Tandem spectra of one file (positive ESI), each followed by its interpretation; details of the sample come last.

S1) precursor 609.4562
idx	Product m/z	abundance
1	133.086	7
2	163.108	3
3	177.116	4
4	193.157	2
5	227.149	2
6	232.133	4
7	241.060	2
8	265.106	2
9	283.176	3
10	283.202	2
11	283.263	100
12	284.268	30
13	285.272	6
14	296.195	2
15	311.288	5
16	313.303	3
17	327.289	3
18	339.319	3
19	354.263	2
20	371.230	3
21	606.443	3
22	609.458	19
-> Ion formula probably C32H65O10+. This ion alone may not settle the call. Retention time: 7.5 min.

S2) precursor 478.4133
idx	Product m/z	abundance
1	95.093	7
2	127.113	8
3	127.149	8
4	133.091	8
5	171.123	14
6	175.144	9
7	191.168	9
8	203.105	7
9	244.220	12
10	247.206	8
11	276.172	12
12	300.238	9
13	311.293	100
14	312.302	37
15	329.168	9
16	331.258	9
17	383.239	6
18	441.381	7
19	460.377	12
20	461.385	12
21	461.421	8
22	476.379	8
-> Ion formula probably C26H56NO6+. This scan alone may not settle the call. Some main peaks are unassigned, so the spectrum may be mixed. Retention time: 8.1 min.

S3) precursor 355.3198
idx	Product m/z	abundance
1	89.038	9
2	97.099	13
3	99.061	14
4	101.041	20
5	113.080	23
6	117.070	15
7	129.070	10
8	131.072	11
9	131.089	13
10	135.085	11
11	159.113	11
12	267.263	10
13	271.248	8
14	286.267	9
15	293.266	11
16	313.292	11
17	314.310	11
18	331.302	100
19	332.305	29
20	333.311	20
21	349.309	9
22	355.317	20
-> Fragments with one fitting formula: 129.070 C10H9+, 117.070 C9H9+, 89.038 C7H5+. Retention time: 7.8 min.

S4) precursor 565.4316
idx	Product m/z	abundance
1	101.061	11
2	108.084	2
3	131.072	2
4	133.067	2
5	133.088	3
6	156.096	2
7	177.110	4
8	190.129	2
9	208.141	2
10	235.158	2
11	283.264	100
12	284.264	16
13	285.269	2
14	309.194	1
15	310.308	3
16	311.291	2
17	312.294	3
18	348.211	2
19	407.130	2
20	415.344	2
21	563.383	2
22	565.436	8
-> Fragments: 283.264 C18H35O2+, 101.061 C5H9O2+. [M+H]+ of C30H60O9; a weak lead is CCCCCCCCCCCCCCCC(=O)OCCOCCOCCOCCOCCOCCOCCO or something close to it. Retention time: 7.5 min.
Chance of each structure for C30H60O9 [M+H]+: CCCCCCCCCCCCCCCC(=O)OCCOCCOCCOCCOCCOCCOCCO: 0.51; CCCCCCCCC(CCCCCC)C(=O)OCCOCCOCCOCCOCCOCCOCCO (in silico): 0.03; not listed: 0.46

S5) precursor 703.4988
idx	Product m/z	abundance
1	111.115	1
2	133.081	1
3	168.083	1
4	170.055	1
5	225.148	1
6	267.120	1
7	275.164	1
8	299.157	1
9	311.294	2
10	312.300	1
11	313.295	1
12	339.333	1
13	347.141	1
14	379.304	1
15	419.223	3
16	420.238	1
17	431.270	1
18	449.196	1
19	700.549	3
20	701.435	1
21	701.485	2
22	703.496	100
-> Ion formula probably C36H72NaO11+. This ion alone may not settle the call. Retention time: 8.0 min.

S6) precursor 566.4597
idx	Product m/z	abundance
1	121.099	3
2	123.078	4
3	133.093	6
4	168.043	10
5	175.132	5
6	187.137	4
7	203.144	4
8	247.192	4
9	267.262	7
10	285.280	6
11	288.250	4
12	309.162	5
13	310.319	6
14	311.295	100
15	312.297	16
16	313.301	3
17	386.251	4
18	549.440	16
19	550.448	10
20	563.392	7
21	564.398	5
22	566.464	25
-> [M+NH4]+ of C30H60O8; a weak lead is CCCCCCCCCCCCCCCCCC(=O)OCCOCCOCCOCCOCCOCCO or something close to it. Likely class: Fatty Acyls. This scan alone may not settle the call. Retention time: 8.0 min.
Chance of each structure for C30H60O8 [M+NH4]+: CCCCCCCCCCCCCCCCCC(=O)OCCOCCOCCOCCOCCOCCO: 0.66; not listed: 0.34

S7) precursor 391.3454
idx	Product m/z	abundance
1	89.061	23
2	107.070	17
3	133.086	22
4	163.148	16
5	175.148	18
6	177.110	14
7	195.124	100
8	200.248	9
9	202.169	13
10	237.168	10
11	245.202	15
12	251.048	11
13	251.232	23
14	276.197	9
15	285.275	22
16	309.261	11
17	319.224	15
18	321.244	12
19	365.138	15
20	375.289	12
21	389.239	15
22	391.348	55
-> Fragments with one fitting formula: 163.148 C12H19+, 107.070 C4H11O3+, 89.061 C4H9O2+. Retention time: 6.8 min.

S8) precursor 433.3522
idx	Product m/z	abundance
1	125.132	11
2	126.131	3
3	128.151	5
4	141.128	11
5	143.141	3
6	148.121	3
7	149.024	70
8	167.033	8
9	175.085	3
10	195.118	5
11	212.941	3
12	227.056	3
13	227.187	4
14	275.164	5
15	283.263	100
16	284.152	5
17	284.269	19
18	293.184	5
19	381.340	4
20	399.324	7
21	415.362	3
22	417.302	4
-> Main product ions: 283.263 C18H35O2+, 141.128 C9H17O+, 125.132 C9H17+. Ion C24H49O6+, likely [M+H]+ of C24H48O6; structure open. Retention time: 7.5 min.
Chance of each structure for C24H48O6 [M+H]+: 2-[2-[2-(2-hydroxyethoxy)ethoxy]ethoxy]ethyl hexadecanoate, CCCCCCCCCCCCCCCC(=O)OCCOCCOCCOCCO: 0.38; not listed: 0.62

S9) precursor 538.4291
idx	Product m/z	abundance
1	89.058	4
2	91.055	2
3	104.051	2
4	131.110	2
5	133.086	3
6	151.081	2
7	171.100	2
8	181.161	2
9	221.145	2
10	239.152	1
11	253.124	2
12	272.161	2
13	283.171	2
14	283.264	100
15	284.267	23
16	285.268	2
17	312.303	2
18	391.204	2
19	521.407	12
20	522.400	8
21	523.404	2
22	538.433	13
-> Fragment formulas: 522.400 C27H56NO8+, 521.407 C28H57O8+, 283.264 C18H35O2+. [M+NH4]+ of C28H56O8; a weak lead is CCCCCCCCCCCCCCCC(=O)OCCOCCOCCOCCOCCOCCO or something close to it. Likely class: Fatty Acyls. Retention time: 7.5 min.
Chance of each structure for C28H56O8 [M+NH4]+: CCCCCCCCCCCCCCCC(=O)OCCOCCOCCOCCOCCOCCO: 0.70; not listed: 0.30

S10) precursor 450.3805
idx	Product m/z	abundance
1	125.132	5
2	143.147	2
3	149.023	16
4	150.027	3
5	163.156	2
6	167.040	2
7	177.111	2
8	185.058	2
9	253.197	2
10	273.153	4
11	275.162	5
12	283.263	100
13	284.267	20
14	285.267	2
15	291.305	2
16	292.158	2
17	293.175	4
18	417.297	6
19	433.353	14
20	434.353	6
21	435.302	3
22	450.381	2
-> Assigned ions: 433.353 C24H49O6+, 125.132 C9H17+. The ion is C24H52NO6+. Some main peaks are unassigned, so the spectrum may be mixed. Retention time: 7.5 min.

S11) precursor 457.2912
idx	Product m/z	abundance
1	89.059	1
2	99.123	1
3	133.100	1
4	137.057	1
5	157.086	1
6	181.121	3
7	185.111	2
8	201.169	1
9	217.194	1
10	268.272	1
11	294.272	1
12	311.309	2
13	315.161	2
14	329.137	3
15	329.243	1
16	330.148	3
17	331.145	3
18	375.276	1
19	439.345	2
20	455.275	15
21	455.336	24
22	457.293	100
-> Ion formula probably C26H42NaO5+. This ion alone may not settle the call. Retention time: 7.5 min.

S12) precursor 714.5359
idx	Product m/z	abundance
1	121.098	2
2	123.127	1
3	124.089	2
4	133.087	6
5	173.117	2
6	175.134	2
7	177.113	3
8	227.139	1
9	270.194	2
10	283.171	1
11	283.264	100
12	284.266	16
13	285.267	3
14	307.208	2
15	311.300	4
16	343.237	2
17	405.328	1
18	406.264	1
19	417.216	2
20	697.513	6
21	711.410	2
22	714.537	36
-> Peaks explained: 697.513 C36H73O12+, 283.264 C18H35O2+. [M+NH4]+ of C36H72O12; probably CCCCCCCCCCCCCCCC(=O)OCCOCCOCCOCCOCCOCCOCCOCCOCCOCCO or a near isomer. Likely class: Fatty Acyls. Retention time: 7.4 min.
Chance of each structure for C36H72O12 [M+NH4]+: CCCCCCCCCCCCCCCC(=O)OCCOCCOCCOCCOCCOCCOCCOCCOCCOCCO: 0.71; not listed: 0.29

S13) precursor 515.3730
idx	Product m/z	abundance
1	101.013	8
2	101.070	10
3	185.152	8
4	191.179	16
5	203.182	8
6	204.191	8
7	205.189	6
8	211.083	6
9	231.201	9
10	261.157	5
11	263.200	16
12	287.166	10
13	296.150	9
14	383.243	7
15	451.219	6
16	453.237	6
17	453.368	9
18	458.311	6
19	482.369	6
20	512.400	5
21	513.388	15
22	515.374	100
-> Ion formula probably C32H51O5+. This scan alone may not settle the call. Retention time: 8.8 min.

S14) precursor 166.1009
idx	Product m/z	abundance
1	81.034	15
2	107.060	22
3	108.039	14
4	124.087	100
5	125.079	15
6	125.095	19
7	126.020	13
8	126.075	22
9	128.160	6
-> Unassigned. Retention time: 9.6 min.

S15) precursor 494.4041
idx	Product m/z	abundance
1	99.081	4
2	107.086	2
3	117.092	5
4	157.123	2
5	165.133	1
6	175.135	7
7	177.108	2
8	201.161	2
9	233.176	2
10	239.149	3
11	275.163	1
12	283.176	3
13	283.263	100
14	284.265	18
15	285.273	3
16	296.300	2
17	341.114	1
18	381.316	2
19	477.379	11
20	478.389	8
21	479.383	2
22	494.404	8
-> Assigned ions: 477.379 C26H53O7+, 99.081 C6H11O+. The ion is C26H56NO7+. Some main peaks are unassigned, so the spectrum may be mixed. Retention time: 7.5 min.

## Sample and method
Source: Homo sapiens
Acquired on: maXis
Preparation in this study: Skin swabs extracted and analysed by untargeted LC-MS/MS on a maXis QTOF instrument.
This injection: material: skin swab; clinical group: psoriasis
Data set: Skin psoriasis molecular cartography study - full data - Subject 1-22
Tags: Skin, Psoriasis
Repository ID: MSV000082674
